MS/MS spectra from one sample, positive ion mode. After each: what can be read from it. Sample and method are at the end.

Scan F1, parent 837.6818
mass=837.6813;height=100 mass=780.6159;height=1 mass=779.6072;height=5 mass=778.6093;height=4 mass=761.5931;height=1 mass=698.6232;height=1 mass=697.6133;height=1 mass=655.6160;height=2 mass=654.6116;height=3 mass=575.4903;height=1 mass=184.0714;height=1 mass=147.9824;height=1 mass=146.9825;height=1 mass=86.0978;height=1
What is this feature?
Composition C47H95N2NaO6P+; not identified further. A better scan would help confirm this. It comes off at 7.4 min.

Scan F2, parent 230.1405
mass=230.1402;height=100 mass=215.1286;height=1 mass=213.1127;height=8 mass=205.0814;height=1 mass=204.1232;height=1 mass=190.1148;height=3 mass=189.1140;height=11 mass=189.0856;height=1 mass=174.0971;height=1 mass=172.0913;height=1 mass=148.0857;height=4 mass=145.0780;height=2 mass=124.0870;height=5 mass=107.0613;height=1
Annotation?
Precursor loses NH3 to 213.1127. Ion formula probably C12H16N5+. (p = 0.80). It comes off at 7.4 min.

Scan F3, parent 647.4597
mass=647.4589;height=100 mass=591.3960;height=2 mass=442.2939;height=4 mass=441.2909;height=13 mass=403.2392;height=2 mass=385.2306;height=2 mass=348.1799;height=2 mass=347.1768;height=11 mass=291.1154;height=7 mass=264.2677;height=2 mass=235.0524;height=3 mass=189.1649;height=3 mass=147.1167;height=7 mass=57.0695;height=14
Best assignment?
Precursor loses C4H8 to 591.3960. [M+H]+ of C42H63O3P; best candidate, uncertain: Irgafos 168, CC(C)(C)c1ccc(OP(Oc2ccc(C(C)(C)C)cc2C(C)(C)C)Oc2ccc(C(C)(C)C)cc2C(C)(C)C)c(C(C)(C)C)c1. (p = 0.59). It comes off at 7.6 min.
Structure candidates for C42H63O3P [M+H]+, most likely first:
- Irgafos 168, CC(C)(C)c1ccc(OP(Oc2ccc(C(C)(C)C)cc2C(C)(C)C)Oc2ccc(C(C)(C)C)cc2C(C)(C)C)c(C(C)(C)C)c1 (59%)
- tris(3,5-ditert-butylphenyl) phosphite, CC(C)(C)c1cc(OP(Oc2cc(C(C)(C)C)cc(C(C)(C)C)c2)Oc2cc(C(C)(C)C)cc(C(C)(C)C)c2)cc(C(C)(C)C)c1 (7%)
- something else (34%)

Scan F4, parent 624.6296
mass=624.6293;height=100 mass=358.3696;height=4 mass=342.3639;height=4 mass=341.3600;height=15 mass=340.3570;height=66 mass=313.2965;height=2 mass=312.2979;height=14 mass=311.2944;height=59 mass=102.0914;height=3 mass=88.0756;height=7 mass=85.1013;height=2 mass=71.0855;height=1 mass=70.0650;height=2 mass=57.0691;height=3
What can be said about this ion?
Likely 2-[2-hydroxyethyl(octadecyl)amino]ethyl octadecanoate, CCCCCCCCCCCCCCCCCCN(CCO)CCOC(=O)CCCCCCCCCCCCCCCCC or a close isomer (C40H81NO3, [M+H]+). (p = 0.71). It comes off at 7.6 min.
Structure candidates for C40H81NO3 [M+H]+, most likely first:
- 2-[2-hydroxyethyl(octadecyl)amino]ethyl octadecanoate, CCCCCCCCCCCCCCCCCCN(CCO)CCOC(=O)CCCCCCCCCCCCCCCCC (71%)
- something else (29%)

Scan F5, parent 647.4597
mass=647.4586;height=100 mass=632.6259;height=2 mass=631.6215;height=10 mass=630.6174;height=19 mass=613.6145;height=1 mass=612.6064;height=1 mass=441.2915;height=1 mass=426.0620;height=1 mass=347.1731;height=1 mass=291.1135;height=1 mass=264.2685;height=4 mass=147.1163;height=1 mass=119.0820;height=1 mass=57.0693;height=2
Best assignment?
Composition C42H64O3P+; not identified further. A better scan would help confirm this. It comes off at 7.6 min.

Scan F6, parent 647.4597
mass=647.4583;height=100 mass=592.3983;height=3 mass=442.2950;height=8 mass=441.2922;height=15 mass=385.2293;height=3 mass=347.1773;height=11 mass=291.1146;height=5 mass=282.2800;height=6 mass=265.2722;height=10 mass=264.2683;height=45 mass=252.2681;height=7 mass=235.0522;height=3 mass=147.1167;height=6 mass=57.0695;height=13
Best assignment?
Composition C42H64O3P+; not identified further. A better scan would help confirm this. It comes off at 7.6 min.

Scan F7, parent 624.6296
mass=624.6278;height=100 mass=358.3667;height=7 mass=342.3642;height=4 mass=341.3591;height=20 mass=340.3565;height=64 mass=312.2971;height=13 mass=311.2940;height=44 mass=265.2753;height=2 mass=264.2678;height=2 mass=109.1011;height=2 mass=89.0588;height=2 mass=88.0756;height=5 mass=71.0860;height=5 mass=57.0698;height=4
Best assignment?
Tentatively 2-[2-hydroxyethyl(octadecyl)amino]ethyl octadecanoate, CCCCCCCCCCCCCCCCCCN(CCO)CCOC(=O)CCCCCCCCCCCCCCCCC or a related isomer (C40H81NO3, [M+H]+). (p = 0.70). It comes off at 7.6 min.
Structure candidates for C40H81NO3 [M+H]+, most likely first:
- 2-[2-hydroxyethyl(octadecyl)amino]ethyl octadecanoate, CCCCCCCCCCCCCCCCCCN(CCO)CCOC(=O)CCCCCCCCCCCCCCCCC (70%)
- something else (30%)

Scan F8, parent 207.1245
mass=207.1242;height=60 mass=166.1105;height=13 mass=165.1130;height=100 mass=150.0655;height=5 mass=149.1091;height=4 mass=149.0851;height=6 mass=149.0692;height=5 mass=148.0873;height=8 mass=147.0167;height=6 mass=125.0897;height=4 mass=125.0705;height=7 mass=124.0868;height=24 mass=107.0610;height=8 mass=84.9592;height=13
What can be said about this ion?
Precursor loses C2H2O to 165.1130. Likely formula C10H14N4O ([M+H]+, ion C10H15N4O+). (p = 0.80). It comes off at 7.8 min.

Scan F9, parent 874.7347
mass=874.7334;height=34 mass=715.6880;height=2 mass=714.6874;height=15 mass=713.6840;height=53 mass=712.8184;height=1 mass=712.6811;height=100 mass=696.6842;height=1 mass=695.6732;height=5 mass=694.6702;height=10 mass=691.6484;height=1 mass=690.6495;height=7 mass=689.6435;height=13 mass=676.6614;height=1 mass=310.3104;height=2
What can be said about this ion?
Precursor loses C6H10O5 to 712.6811. Likely the lipid HexCer 44:0;O4 (C50H99NO10, [M+H]+). (p = 0.79). It comes off at 7.8 min.

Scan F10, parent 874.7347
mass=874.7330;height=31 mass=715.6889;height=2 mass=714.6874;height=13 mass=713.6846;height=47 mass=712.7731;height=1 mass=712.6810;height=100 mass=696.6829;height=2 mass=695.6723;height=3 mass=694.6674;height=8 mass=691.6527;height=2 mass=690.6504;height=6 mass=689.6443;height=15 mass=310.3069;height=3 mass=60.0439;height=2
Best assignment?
Precursor loses C6H10O5 to 712.6810. Likely the lipid HexCer 44:0;O4 (C50H99NO10, [M+H]+). (p = 0.79). It comes off at 7.9 min.

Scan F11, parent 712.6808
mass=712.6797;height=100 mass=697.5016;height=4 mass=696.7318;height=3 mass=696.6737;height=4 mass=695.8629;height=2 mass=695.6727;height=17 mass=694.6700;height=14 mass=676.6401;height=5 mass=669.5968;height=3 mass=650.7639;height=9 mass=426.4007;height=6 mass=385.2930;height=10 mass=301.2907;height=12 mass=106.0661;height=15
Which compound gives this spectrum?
Ion formula probably C44H90NO5+. A better scan would help confirm this. It comes off at 7.9 min.

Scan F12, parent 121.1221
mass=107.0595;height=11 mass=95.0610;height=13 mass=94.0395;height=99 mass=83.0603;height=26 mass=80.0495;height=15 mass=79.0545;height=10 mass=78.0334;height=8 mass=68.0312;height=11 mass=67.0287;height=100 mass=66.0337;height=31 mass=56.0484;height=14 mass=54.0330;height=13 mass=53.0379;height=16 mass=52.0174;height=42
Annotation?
No annotation. It comes off at 7.9 min.

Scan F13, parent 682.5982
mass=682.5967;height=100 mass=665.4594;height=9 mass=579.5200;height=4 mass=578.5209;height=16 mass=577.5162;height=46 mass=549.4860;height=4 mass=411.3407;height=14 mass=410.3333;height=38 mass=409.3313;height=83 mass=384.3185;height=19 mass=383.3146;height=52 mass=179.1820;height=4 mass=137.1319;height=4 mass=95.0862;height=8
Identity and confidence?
Likely formula C41H76O6 ([M+NH4]+, ion C41H80NO6+). A better scan would help confirm this. (p = 0.92). It comes off at 7.9 min.

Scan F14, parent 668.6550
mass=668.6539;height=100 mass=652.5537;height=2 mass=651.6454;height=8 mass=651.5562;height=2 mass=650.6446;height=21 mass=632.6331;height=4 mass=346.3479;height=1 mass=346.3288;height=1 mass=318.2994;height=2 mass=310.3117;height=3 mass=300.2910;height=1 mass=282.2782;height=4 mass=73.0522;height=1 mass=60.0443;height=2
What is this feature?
Precursor loses 2 H2O to 632.6331. Tentatively the lipid Cer 42:0;O3 (C42H85NO4, [M+H]+). A better scan would help confirm this. (p = 0.68). It comes off at 8.0 min.

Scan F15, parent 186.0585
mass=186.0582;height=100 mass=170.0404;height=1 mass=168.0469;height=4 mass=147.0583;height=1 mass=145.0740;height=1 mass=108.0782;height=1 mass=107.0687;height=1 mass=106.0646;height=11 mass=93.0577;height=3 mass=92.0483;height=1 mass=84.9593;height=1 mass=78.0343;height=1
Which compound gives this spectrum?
Precursor loses H2O to 168.0469. Likely formula C8H11NO2S ([M+H]+, ion C8H12NO2S+). A better scan would help confirm this. (p = 0.93). It comes off at 8.0 min.

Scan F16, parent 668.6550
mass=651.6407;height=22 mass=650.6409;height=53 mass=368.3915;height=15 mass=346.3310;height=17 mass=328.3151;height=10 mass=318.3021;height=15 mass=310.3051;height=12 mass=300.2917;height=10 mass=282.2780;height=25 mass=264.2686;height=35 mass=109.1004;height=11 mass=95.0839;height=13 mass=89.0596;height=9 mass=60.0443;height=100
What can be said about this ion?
Precursor loses H2O to 650.6409. Tentatively the lipid Cer 42:0;O3 (C42H85NO4, [M+H]+). (p = 0.67). It comes off at 8.0 min.

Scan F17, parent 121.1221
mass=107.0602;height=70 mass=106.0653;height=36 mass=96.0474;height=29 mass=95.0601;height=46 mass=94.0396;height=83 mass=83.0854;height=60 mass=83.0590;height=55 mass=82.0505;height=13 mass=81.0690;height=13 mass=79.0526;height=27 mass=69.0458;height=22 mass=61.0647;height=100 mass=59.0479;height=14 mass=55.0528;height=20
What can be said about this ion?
Possibly a dimer of the ion at 61.0647. By mass alone: 61.0647 C3H9O+. It comes off at 8.1 min.

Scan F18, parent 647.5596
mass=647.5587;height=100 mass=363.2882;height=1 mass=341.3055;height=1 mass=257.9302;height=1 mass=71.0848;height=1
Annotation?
Ion formula probably C39H76NaO5+. (p = 0.51). It comes off at 8.1 min.

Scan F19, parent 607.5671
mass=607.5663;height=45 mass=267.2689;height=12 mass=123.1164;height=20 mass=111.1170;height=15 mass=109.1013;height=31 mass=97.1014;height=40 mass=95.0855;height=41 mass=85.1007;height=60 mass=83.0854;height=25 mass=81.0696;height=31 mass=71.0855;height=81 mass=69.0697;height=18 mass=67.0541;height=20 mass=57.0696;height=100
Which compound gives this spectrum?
Likely formula C39H76O5 ([M+H-H2O]+, ion C39H75O4+). (p = 0.88). It comes off at 8.2 min.

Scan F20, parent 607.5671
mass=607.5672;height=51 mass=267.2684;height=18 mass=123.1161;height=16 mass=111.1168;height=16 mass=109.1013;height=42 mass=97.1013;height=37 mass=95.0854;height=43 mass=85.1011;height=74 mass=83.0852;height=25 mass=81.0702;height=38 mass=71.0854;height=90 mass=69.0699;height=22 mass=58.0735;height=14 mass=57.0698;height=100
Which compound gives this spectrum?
Likely formula C39H76O5 ([M+H-H2O]+, ion C39H75O4+). (p = 0.87). It comes off at 8.2 min.

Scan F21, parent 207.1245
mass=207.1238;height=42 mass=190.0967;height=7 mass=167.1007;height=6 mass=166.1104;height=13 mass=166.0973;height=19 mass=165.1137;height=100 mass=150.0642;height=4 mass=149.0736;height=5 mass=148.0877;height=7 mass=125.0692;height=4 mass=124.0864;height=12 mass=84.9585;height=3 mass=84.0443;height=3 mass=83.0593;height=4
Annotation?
Precursor loses C2H2O to 165.1137. Likely formula C10H14N4O ([M+H]+, ion C10H15N4O+). (p = 0.85). It comes off at 8.3 min.

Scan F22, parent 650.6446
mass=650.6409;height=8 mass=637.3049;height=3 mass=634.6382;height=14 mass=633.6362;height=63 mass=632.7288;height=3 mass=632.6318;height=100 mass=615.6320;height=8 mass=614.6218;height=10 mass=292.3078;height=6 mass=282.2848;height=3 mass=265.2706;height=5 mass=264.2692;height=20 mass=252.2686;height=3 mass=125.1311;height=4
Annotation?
Precursor loses H2O to 632.6318. Likely the lipid Cer 42:1;O2 (C42H83NO3, [M+H]+). (p = 0.90). It comes off at 8.4 min.

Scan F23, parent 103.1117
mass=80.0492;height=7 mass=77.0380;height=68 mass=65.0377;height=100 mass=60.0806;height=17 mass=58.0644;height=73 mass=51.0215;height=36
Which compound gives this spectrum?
Ion formula probably C6H15O+. A better scan would help confirm this. Some main peaks are unassigned, so the spectrum may be mixed. It comes off at 8.4 min.

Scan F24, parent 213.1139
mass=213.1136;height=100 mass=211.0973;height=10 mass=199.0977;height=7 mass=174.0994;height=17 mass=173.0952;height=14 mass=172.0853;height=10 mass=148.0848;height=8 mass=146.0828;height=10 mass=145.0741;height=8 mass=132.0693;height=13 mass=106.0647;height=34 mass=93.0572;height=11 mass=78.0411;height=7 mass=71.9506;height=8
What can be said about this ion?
Ion formula probably C12H13N4+. It comes off at 8.4 min.

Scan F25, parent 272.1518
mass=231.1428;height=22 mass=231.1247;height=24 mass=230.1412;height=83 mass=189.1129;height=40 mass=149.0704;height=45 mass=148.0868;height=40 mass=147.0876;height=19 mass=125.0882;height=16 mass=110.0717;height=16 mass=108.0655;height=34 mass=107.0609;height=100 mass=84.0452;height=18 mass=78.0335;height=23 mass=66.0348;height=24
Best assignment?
Precursor loses C2H2O to 230.1412. By mass alone: 148.0868 C8H10N3+, 78.0335 C5H4N+. It comes off at 8.4 min.

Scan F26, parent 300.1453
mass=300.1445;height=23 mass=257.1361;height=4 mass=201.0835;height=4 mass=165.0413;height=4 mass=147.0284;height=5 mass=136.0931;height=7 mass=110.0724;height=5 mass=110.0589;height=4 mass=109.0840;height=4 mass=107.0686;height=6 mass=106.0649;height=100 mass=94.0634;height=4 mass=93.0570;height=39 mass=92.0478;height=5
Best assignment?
By mass alone: 106.0649 C7H8N+. Ranked ion formulas (unconfirmed): C14H22NO6+ (47% of fragment height). If right, neutral C14H21NO6, [M+H]+. It comes off at 8.4 min.

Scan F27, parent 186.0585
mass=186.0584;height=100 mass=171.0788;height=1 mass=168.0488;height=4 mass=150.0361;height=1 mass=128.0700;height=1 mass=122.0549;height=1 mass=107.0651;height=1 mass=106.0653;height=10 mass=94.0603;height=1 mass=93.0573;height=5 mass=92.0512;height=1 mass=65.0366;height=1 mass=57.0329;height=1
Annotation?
Precursor loses 2 H2O to 150.0361. Likely formula C8H11NO2S ([M+H]+, ion C8H12NO2S+). Class: Pyridines and derivatives. A better scan would help confirm this. (p = 0.93). It comes off at 8.5 min.

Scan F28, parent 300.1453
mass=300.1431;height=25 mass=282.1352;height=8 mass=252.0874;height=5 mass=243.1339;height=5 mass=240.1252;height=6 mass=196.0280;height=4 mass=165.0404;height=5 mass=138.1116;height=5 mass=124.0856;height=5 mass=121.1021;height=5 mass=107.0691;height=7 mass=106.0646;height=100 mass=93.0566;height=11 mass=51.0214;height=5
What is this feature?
By mass alone: 106.0646 C7H8N+. Ranked ion formulas (unconfirmed): C14H22NO6+ (33% of fragment height). If right, neutral C14H21NO6, [M+H]+. It comes off at 8.5 min.

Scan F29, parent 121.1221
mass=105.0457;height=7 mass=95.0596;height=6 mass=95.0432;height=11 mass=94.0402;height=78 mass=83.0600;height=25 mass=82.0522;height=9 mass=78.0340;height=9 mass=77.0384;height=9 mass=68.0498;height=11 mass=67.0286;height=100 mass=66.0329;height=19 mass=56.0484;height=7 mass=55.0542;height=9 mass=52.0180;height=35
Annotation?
Unknown. It comes off at 8.5 min.

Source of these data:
Study design: Metabolite profiles of mouse gastric antrum and corpus tissue are compared with their isolated glands. The design supports comparing antrum with corpus, and each tissue with its isolated glands.
This injection: run type: pooled QC; method: lipidomics CSH positive MS/MS
Project: Metabolomics Workbench ST000354 - GNPS - Metabolite comparison of mouse gastric tissue and glands
Tags: Metabolomics Workbench, ST000354
Accession: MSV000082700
